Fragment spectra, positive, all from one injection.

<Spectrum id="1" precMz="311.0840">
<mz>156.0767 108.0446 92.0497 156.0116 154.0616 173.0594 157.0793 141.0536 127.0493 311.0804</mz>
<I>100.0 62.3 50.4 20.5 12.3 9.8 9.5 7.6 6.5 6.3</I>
<annotation>"C6H10N3O2+" "C6H6NO+" "C6H6N+" "C6H6NO2S+" "C6H8N3O2+" "" "" "C7H9O3+" "C5H7N2O2+" "C12H15N4O4S+ precursor"</annotation>
</Spectrum>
[M+H]+ of C12H14N4O4S; best candidate, uncertain: Sulfadimethoxine, COc1cc(NS(=O)(=O)c2ccc(N)cc2)nc(OC)n1. This scan alone may not settle the call. Estimated probability 0.61. It comes off at 4.3 min.
Chance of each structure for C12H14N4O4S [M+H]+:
Sulfadimethoxine, COc1cc(NS(=O)(=O)c2ccc(N)cc2)nc(OC)n1 0.61
Sulfadoxine, COc1ncnc(NS(=O)(=O)c2ccc(N)cc2)c1OC 0.06
sulphamoprine, COc1cc(OC)nc(NS(=O)(=O)c2ccc(N)cc2)n1 0.05
not listed 0.28

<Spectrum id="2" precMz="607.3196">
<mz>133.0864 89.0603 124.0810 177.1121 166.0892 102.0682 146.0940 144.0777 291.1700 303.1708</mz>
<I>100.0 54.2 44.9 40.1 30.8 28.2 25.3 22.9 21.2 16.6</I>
<annotation>"" "" "" "" "" "" "" "C5H10N3O2+" "C16H23N2O3+" ""</annotation>
</Spectrum>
Ion formula probably C33H43N4O7+. Class: Tetrapyrroles and derivatives. This scan alone may not settle the call. Estimated probability 0.89. It comes off at 5.0 min.

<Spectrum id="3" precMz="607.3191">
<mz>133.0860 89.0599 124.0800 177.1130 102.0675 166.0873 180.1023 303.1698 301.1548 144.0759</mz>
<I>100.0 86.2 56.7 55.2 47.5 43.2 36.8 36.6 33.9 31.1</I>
<annotation>"" "" "" "" "" "" "C10H14NO2+" "C17H23N2O3+" "C17H21N2O3+" "C5H10N3O2+"</annotation>
</Spectrum>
Likely formula C33H42N4O7 ([M+H]+, ion C33H43N4O7+). Class: Tetrapyrroles and derivatives. This scan alone may not settle the call. Estimated probability 0.82. It comes off at 5.1 min.

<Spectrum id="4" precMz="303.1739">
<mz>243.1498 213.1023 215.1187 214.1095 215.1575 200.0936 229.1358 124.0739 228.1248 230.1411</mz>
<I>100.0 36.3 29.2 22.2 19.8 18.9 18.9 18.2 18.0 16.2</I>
<annotation>"C15H19N2O+ (C2H4O2 lost)" "C13H13N2O+ (C4H10O2 lost)" "C13H15N2O+ (C4H8O2 lost)" "" "" "" "C14H17N2O+ (C3H6O2 lost)" "" "" ""</annotation>
</Spectrum>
Likely formula C17H22N2O3 ([M+H]+, ion C17H23N2O3+). This scan alone may not settle the call. Estimated probability 0.73. It comes off at 5.1 min.
Chance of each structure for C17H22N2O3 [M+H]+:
CCC1=C(C)C(=O)NC1=Cc1[nH]c(C)c(CCC(=O)O)c1C 0.15
CCC1=C(CC)C(=Cc2[nH]cc(CCC(=O)O)c2C)NC1=O 0.03
not listed 0.82

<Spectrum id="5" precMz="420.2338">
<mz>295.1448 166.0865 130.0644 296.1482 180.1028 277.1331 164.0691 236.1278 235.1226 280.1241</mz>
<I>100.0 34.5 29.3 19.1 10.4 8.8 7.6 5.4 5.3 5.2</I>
<annotation>"" "" "C9H8N+" "" "C10H14NO2+" "C18H17N2O+" "C9H10NO2+" "C13H18NO3+" "C16H15N2+" ""</annotation>
</Spectrum>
Ion formula probably C25H30N3O3+. Estimated probability 0.61. It comes off at 5.4 min.

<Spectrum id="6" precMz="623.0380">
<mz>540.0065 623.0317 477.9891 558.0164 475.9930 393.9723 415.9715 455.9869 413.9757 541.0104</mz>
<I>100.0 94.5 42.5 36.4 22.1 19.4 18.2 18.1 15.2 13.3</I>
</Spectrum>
Reads as inorganic or metal-containing ion. This scan alone may not settle the call. Estimated probability 0.76. It comes off at 5.5 min.

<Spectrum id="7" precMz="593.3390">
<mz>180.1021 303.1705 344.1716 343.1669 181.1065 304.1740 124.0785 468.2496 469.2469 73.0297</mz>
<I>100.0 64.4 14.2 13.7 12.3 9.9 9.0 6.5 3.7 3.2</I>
<annotation>"C10H14NO2+" "" "" "" "" "" "" "" "" ""</annotation>
</Spectrum>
Likely formula C33H44N4O6 ([M+H]+, ion C33H45N4O6+). This scan alone may not settle the call. Estimated probability 0.70. It comes off at 5.6 min.
Chance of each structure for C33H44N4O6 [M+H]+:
Urobilinogen, CCC1=C(C)C(Cc2[nH]c(Cc3[nH]c(CC4NC(=O)C(C)=C4CC)c(C)c3CCC(=O)O)c(CCC(=O)O)c2C)NC1=O 0.49
CCC1=C(C)C(Cc2[nH]c(Cc3[nH]c(CC4NC(=O)C(CC)=C4C)c(C)c3CCC(=O)O)c(CCC(=O)O)c2C)NC1=O 0.04
not listed 0.47

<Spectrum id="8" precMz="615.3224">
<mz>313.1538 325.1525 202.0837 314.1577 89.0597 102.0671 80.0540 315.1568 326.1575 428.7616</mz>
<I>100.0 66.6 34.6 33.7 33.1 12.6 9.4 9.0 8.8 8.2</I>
<annotation>"" "" "" "" "" "C3H8N3O+" "" "" "" ""</annotation>
</Spectrum>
[M+Na]+ of C33H44N4O6; best candidate, uncertain: Urobilinogen, CCC1=C(C)C(Cc2[nH]c(Cc3[nH]c(CC4NC(=O)C(C)=C4CC)c(C)c3CCC(=O)O)c(CCC(=O)O)c2C)NC1=O. This scan alone may not settle the call. Estimated probability 0.52. It comes off at 5.6 min.
Chance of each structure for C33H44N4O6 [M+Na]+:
Urobilinogen, CCC1=C(C)C(Cc2[nH]c(Cc3[nH]c(CC4NC(=O)C(C)=C4CC)c(C)c3CCC(=O)O)c(CCC(=O)O)c2C)NC1=O 0.52
CCC1=C(C)C(Cc2[nH]c(Cc3[nH]c(CC4NC(=O)C(CC)=C4C)c(C)c3CCC(=O)O)c(CCC(=O)O)c2C)NC1=O 0.06
not listed 0.42

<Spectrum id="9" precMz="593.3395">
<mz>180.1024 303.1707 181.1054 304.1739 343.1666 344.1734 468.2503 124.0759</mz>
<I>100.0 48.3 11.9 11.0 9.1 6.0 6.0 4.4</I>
<annotation>"C10H14NO2+" "" "" "" "" "C22H22N3O+" "" ""</annotation>
</Spectrum>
Likely formula C33H44N4O6 ([M+H]+, ion C33H45N4O6+). This scan alone may not settle the call. Estimated probability 0.73. It comes off at 5.6 min.
Chance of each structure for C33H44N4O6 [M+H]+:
Urobilinogen, CCC1=C(C)C(Cc2[nH]c(Cc3[nH]c(CC4NC(=O)C(C)=C4CC)c(C)c3CCC(=O)O)c(CCC(=O)O)c2C)NC1=O 0.49
CCC1=C(C)C(Cc2[nH]c(Cc3[nH]c(CC4NC(=O)C(CC)=C4C)c(C)c3CCC(=O)O)c(CCC(=O)O)c2C)NC1=O 0.04
not listed 0.47

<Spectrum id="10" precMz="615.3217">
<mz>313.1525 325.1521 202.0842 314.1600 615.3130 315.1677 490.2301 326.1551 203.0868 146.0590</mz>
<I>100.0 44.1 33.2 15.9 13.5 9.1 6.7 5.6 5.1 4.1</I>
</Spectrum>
[M+Na]+ of C33H44N4O6; best candidate, uncertain: Urobilinogen, CCC1=C(C)C(Cc2[nH]c(Cc3[nH]c(CC4NC(=O)C(C)=C4CC)c(C)c3CCC(=O)O)c(CCC(=O)O)c2C)NC1=O. This scan alone may not settle the call. Estimated probability 0.58. It comes off at 5.6 min.
Chance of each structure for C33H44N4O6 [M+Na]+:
Urobilinogen, CCC1=C(C)C(Cc2[nH]c(Cc3[nH]c(CC4NC(=O)C(C)=C4CC)c(C)c3CCC(=O)O)c(CCC(=O)O)c2C)NC1=O 0.58
CCC1=C(C)C(Cc2[nH]c(Cc3[nH]c(CC4NC(=O)C(CC)=C4C)c(C)c3CCC(=O)O)c(CCC(=O)O)c2C)NC1=O 0.06
not listed 0.36

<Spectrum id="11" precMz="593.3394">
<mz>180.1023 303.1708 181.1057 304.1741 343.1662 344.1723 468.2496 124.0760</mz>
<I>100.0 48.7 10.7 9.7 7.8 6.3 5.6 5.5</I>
<annotation>"C10H14NO2+" "" "" "" "" "" "" ""</annotation>
</Spectrum>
Ion formula probably C33H45N4O6+. This scan alone may not settle the call. Estimated probability 0.73. It comes off at 5.7 min.
Chance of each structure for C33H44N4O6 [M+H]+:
Urobilinogen, CCC1=C(C)C(Cc2[nH]c(Cc3[nH]c(CC4NC(=O)C(C)=C4CC)c(C)c3CCC(=O)O)c(CCC(=O)O)c2C)NC1=O 0.30
CCC1=C(C)C(Cc2[nH]c(Cc3[nH]c(CC4NC(=O)C(CC)=C4C)c(C)c3CCC(=O)O)c(CCC(=O)O)c2C)NC1=O 0.09
not listed 0.61

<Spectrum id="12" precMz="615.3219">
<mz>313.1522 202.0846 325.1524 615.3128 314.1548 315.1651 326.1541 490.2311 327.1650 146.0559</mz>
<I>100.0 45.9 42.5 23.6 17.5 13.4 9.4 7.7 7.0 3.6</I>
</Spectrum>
[M+Na]+ of C33H44N4O6; best candidate, uncertain: Urobilinogen, CCC1=C(C)C(Cc2[nH]c(Cc3[nH]c(CC4NC(=O)C(C)=C4CC)c(C)c3CCC(=O)O)c(CCC(=O)O)c2C)NC1=O. Class: Tetrapyrroles and derivatives. This scan alone may not settle the call. Estimated probability 0.63. It comes off at 5.7 min.
Chance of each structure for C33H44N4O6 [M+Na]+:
Urobilinogen, CCC1=C(C)C(Cc2[nH]c(Cc3[nH]c(CC4NC(=O)C(C)=C4CC)c(C)c3CCC(=O)O)c(CCC(=O)O)c2C)NC1=O 0.63
CCC1=C(C)C(Cc2[nH]c(Cc3[nH]c(CC4NC(=O)C(CC)=C4C)c(C)c3CCC(=O)O)c(CCC(=O)O)c2C)NC1=O 0.06
not listed 0.31

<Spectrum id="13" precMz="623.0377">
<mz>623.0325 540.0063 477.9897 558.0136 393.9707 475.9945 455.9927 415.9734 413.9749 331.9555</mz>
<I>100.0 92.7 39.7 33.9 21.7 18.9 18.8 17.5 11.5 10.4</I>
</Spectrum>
Reads as inorganic or metal-containing ion. This scan alone may not settle the call. Estimated probability 0.72. It comes off at 6.6 min.

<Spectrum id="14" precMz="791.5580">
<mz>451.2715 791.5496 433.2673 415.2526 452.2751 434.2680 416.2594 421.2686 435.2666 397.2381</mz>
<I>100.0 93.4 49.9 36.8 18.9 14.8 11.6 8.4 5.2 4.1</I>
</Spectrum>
Composition C48H80KO6+; not identified further. This ion alone may not settle the call. It comes off at 7.3 min.

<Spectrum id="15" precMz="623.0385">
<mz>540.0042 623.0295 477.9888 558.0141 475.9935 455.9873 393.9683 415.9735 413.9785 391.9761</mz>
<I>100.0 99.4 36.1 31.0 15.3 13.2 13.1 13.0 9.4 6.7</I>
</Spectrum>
Reads as inorganic or metal-containing ion. This scan alone may not settle the call. Estimated probability 0.73. It comes off at 8.7 min.

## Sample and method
Organism: Homo sapiens
Acquired on: maXis
Material: feces
Clinical group: ulcerative colitis
Project: IBD 200 Human Fecal and Serum Samples 020520
MassIVE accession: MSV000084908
